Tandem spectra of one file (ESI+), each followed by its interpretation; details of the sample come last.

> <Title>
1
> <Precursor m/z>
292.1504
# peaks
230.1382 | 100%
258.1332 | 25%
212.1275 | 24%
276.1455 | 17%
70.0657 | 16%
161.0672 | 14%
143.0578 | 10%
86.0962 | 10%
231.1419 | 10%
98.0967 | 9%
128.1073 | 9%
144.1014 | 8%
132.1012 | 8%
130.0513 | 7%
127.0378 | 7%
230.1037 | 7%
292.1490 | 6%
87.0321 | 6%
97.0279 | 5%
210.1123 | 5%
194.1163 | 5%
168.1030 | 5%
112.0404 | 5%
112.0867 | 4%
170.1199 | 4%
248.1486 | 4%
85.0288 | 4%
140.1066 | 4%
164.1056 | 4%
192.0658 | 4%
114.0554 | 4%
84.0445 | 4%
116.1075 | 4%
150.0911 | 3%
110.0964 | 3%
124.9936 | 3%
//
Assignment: Low-mass fragments fit 98.0967 C6H12N+, 86.0962 C5H12N+, 70.0657 C4H8N+. Often a marker: 70.0657 (proline immonium); isomers are possible. Candidate ion formulas, none certain: C11H22N3O6+, score 0.15. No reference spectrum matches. It comes off at 0.3 min.

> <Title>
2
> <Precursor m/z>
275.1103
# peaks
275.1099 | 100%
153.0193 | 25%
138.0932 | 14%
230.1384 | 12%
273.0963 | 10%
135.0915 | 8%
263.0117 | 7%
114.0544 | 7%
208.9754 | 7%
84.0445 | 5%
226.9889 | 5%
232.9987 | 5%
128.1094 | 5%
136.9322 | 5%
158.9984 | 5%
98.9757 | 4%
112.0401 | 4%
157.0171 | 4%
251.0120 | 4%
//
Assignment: Low-mass fragments fit 135.0915 C8H11N2+, 114.0544 C5H8NO2+, 84.0445 C4H6NO+. Often a marker: 84.0445 (glutamate or glutamine fragment); isomers are possible. Formula: undetermined. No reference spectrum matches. It comes off at 0.4 min.

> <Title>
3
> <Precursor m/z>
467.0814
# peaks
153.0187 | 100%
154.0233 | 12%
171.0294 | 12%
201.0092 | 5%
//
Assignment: Best ion formula, uncertain: C20H19O13+. It comes off at 0.7 min.
Candidates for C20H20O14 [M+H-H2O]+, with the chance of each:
0.21 O=C(OCC1OC(OC(=O)c2cc(O)c(O)c(O)c2)C(O)C(O)C1O)c1cc(O)c(O)c(O)c1
0.79 none of these

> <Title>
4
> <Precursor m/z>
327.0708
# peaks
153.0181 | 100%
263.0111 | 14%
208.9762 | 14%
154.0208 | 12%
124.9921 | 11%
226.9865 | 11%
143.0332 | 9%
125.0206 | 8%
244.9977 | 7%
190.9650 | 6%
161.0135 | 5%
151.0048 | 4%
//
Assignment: Fragments: 153.0181 C7H5O4+, 143.0332 C6H7O4+. Best ion formula, uncertain: C14H15O9+. It comes off at 1.6 min.
Candidates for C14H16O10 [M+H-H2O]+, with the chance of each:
0.30 Theogallin, O=C(OC1CC(O)(C(=O)O)CC(O)C1O)c1cc(O)c(O)c(O)c1
0.70 none of these

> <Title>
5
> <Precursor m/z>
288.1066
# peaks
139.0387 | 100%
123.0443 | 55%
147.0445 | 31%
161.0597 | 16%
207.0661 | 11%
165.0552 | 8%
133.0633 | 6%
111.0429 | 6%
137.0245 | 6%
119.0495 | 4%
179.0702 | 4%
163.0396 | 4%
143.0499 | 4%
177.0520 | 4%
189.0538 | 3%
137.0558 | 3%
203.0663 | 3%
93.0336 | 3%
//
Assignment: Low-mass fragments fit 123.0443 C7H7O2+. Candidate ion formulas, none certain: C12H18NO7+, score 0.36. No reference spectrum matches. It comes off at 2.4 min.

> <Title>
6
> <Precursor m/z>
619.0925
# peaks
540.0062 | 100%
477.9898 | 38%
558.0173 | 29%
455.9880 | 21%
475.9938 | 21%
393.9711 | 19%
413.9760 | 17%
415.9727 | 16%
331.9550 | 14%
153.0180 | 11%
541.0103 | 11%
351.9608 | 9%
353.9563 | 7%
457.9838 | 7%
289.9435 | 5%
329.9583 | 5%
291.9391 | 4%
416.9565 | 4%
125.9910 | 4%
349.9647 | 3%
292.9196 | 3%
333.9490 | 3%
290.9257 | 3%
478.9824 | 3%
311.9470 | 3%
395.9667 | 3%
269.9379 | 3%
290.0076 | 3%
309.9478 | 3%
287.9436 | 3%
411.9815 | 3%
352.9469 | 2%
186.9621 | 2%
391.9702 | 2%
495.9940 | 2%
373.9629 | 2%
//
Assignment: Likely inorganic or metal-containing ion. It comes off at 2.7 min.

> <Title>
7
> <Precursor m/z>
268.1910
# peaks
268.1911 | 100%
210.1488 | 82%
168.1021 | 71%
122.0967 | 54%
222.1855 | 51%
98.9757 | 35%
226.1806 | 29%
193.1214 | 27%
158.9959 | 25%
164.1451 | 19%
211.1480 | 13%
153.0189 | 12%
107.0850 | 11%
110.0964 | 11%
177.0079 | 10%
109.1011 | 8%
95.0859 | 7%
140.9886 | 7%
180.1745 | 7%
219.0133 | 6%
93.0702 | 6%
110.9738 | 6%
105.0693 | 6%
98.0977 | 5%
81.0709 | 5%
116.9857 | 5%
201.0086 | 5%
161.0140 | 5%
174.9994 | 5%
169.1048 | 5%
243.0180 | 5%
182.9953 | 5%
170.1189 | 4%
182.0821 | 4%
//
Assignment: Mass differences fit C2H2O to 226.1806, CH2O2 to 222.1855. Peaks explained: 210.1488 C12H20NO2+, 168.1021 C9H14NO2+, 122.0967 C8H12N+. Ion C15H26NO3+, likely [M+H]+ of C15H25NO3; structure open. It comes off at 2.8 min.

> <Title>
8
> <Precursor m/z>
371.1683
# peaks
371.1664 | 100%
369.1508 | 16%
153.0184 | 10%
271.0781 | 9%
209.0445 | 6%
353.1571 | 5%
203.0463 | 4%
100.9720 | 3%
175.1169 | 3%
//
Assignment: Mass differences fit H2O to 353.1571. Candidate ion formulas, none certain: C16H28NaO8+, score 0.45. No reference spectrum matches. It comes off at 2.8 min.

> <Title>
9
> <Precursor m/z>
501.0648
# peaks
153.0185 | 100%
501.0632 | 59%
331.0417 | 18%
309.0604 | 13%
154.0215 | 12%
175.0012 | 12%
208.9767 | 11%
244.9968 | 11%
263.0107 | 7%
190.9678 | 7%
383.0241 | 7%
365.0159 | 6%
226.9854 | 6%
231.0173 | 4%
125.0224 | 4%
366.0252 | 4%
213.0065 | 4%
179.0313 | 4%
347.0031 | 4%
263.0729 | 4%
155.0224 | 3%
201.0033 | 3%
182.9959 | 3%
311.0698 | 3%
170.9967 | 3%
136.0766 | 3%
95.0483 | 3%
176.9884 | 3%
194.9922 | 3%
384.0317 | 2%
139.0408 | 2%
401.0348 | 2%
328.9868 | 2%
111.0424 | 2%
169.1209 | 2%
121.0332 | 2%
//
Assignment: Peaks explained: 331.0417 C14H12NaO8+, 153.0185 C7H5O4+. Ion C21H18NaO13+, likely [M+Na]+ of C21H18O13; structure open. It comes off at 2.9 min.
Candidates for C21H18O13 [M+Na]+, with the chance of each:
0.13 O=C(O)C1=CC(O)C(OC(=O)c2cc(O)c(O)c(O)c2)C(OC(=O)c2cc(O)c(O)c(O)c2)C1
0.09 3,5-Di-O-galloylshikimic acid, O=C(O)C1=CC(OC(=O)c2cc(O)c(O)c(O)c2)C(O)C(OC(=O)c2cc(O)c(O)c(O)c2)C1
0.07 3-O-Digalloylshikimic acid, O=C(O)C1=CC(O)C(O)C(OC(=O)c2cc(O)c(O)c(OC(=O)c3cc(O)c(O)c(O)c3)c2)C1
0.71 none of these

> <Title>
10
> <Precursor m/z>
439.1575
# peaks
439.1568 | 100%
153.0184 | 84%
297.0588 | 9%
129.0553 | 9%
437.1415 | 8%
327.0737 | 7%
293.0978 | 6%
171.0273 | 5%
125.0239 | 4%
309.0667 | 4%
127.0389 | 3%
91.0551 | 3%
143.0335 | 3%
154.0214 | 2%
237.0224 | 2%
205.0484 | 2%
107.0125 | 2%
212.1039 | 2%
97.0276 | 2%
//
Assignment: Best ion formula, uncertain: C19H28NaO10+. It comes off at 3.0 min.

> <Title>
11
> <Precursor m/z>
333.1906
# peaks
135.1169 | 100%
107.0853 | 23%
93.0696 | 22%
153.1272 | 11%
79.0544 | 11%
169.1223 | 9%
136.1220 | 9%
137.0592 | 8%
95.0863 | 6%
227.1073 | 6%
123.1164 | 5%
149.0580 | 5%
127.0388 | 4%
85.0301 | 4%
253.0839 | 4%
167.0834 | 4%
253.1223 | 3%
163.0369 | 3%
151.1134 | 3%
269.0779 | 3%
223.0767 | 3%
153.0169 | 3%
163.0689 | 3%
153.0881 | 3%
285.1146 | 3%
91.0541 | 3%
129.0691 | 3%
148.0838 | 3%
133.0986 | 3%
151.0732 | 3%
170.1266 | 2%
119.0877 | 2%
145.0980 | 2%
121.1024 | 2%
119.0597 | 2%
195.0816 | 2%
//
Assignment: Mass differences fit C6H12O6 to 153.1272. Main product ions: 135.1169 C10H15+, 107.0853 C8H11+. Ion C16H29O7+, likely [M+H]+ of C16H28O7; structure open. Class: Prenol lipids. It comes off at 3.1 min.
Candidates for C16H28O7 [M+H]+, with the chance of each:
0.10 CC(C)C1(OC2OC(CO)C(O)C(O)C2O)CC=C(CO)CC1
0.06 p-Menth-1-ene-4,6-diol 4-glucoside, CC1=CCC(OC2OC(CO)C(O)C(O)C2O)(C(C)C)CC1O
0.84 none of these

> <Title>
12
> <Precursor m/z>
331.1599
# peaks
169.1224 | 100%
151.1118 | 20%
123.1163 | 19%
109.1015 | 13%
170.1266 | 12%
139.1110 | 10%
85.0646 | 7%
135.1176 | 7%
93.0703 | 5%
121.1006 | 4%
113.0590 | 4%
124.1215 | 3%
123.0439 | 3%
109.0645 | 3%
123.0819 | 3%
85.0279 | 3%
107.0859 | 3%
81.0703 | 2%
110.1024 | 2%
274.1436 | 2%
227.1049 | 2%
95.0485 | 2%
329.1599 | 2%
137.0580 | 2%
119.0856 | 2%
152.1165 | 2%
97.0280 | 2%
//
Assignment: Low-mass fragments fit 135.1176 C10H15+, 123.1163 C9H15+, 109.1015 C8H13+. Candidate ion formulas, none certain: C12H27O10+, score 0.76. If right, neutral C12H26O10, [M+H]+. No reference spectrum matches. It comes off at 3.1 min.

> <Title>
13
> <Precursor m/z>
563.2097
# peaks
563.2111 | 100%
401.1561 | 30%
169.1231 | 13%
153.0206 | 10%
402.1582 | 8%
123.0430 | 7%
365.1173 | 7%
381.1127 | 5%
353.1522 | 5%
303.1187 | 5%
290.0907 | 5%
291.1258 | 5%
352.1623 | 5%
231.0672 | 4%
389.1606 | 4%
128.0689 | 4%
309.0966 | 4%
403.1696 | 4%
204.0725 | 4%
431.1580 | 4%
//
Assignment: Mass differences fit C6H10O5 to 401.1561. Low-mass fragments fit 169.1231 C10H17O2+. Formula: undetermined. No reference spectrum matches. It comes off at 3.1 min.

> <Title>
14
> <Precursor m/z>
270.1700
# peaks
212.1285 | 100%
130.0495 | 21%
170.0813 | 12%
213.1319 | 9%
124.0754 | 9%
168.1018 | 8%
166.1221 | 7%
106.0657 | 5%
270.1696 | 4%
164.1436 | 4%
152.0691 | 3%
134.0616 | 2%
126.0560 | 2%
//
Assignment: Ion C14H24NO4+, likely [M+H]+ of C14H23NO4; structure open. It comes off at 3.2 min.

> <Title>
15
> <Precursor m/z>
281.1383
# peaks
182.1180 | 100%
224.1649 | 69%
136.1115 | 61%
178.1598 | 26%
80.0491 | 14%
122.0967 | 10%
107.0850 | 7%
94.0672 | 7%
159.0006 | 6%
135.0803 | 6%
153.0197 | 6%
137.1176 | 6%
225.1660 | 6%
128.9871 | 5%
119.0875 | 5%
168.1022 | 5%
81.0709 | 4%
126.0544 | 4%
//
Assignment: Best ion formula, uncertain: C15H21O5+. The call may need more than this one scan. Much of the strong signal is not assigned to this ion. It comes off at 3.4 min.

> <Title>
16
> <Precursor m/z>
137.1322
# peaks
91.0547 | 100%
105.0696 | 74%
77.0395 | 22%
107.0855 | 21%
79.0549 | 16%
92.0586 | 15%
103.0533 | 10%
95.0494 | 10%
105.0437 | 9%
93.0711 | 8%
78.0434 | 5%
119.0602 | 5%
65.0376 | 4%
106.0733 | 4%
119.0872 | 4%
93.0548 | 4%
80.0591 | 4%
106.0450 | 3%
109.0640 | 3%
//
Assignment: Ion formula C10H17+; adduct and structure open. Much of the strong signal is not assigned to this ion. It comes off at 3.5 min.

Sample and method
Species: Acinonyx jubatus
Acquired on: maXis
Project: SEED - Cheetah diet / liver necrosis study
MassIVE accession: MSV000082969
